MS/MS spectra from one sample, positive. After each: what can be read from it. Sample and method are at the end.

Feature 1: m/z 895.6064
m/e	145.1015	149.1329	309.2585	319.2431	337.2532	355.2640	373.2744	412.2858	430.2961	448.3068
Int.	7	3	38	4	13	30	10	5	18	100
annotation	C11H13+	-	C23H33+	C24H31+	C24H33O+	C24H35O2+	C24H37O3+	C26H38NO3+	C26H40NO4+	C26H42NO5+
Assignment: Best ion formula, uncertain: C52H83N2O10+. Eluted at 3.9 min. Energy setting: 30.

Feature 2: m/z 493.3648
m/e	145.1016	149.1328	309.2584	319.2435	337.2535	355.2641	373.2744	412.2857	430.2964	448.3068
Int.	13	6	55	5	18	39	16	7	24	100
annotation	C11H13+	C11H17+	-	-	-	-	C24H37O3+	C26H38NO3+	C26H40NO4+	C26H42NO5+
Assignment: Likely formula C28H45NO5 ([M+NH4]+, ion C28H49N2O5+). Eluted at 3.9 min. Energy setting: 30.

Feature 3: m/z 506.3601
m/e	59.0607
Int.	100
annotation	C2H7N2+
Assignment: Best ion formula, uncertain: C28H48N3O5+. Another ion of the same compound would help confirm this. Eluted at 3.9 min. Energy setting: 30.

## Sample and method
Sample origin: Homo sapiens
Mass spectrometer: Thermo Q Exactive Plus Orbitrap
Study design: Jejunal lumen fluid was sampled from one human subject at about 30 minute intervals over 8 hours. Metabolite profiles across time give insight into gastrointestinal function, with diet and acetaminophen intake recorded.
Material: jejunum lumen supernatant
Method: HILIC, positive mode
Time: time point 17
Sample: factor: Time point 17
Dataset: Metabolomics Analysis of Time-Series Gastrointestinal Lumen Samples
